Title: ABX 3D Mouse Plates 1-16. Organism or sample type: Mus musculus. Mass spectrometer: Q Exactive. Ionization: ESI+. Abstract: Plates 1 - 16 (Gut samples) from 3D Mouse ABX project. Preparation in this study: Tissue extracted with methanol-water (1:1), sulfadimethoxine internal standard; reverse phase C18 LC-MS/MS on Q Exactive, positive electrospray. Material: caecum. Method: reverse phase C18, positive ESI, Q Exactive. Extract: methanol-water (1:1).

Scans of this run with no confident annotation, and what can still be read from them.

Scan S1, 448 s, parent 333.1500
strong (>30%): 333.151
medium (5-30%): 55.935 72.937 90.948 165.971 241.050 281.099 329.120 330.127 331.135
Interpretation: Likely iron adduct ion: FeC16H27N3O+.

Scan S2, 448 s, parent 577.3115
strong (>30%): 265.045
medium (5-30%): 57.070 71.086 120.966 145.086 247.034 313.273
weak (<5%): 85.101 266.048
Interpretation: Best ion formula, uncertain: C26H51NaO10P+.
Peaks:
  57.070 C4H9+
  71.086 C5H11+
  145.086 C7H13O3+
  247.034 C7H13NaO6P+
  265.045 C7H15NaO7P+
  313.273 C19H37O3+

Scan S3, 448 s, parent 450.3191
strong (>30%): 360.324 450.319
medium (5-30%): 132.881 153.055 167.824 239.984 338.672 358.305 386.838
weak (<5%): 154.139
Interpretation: Best ion formula, uncertain: C24H45NNaO5+. This scan alone may not settle the call.
Peaks:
  153.055 C8H9O3+
  360.324 C22H43NNaO+ (loss of C2H2O4)
  450.319 C24H45NNaO5+ precursor

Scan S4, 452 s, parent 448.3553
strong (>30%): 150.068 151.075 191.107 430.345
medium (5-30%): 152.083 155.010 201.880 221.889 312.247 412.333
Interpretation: Mass differences fit H2O to 430.345. Tentative formulas, best first: C24H51NO4P+ 0.50. The first would be C24H50NO4P as [M+H]+.

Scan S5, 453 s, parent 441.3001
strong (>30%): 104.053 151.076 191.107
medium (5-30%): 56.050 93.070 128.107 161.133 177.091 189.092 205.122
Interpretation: [M+H]+ of C28H40O4; a weak lead is 13'-carboxy-gamma-tocotrienol, CC(=CCCC(C)=CCCC1(C)CCc2cc(O)c(C)c(C)c2O1)CCC=C(C)C(=O)O or something close to it.
Peaks:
  93.070 C7H9+
  151.076 C9H11O2+
  161.133 C12H17+
  177.091 C11H13O2+
  189.092 C12H13O2+
  191.107 C12H15O2+
  205.122 C13H17O2+
Possible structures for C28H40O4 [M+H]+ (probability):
  31% 13'-carboxy-gamma-tocotrienol, CC(=CCCC(C)=CCCC1(C)CCc2cc(O)c(C)c(C)c2O1)CCC=C(C)C(=O)O
  7% CC(=CCCC(C)=CCCC1(C)CCc2c(C)c(O)cc(C)c2O1)CCC=C(C)C(=O)O
  62% something else

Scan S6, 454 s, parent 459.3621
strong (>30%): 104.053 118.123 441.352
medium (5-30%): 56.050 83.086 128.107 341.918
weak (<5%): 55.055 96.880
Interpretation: Ion C25H51N2O3S+, likely [M+H]+ of C25H50N2O3S; structure open. Class: Carboxylic acids and derivatives.
Peaks:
  55.055 C4H7+
  56.050 C3H6N+
  83.086 C6H11+
  104.053 C4H10NS+
  118.123 C6H16NO+
  128.107 C7H14NO+
  441.352 C25H49N2O2S+ (loss of H2O)
Possible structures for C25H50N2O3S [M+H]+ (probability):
  10% CCCCCCCCCCCCCC(=O)NC(CCSC)C(=O)NC(CO)CC(C)C (in silico)
  90% something else

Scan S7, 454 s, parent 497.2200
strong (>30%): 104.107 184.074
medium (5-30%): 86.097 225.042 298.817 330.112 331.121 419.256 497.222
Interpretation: Low-mass fragments fit 104.107 C5H14NO+, 86.097 C5H12N+.

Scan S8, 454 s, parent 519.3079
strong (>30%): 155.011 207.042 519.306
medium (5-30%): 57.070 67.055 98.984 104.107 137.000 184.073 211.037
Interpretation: Low-mass fragments fit 104.107 C5H14NO+, 67.055 C5H7+, 57.070 C4H9+.
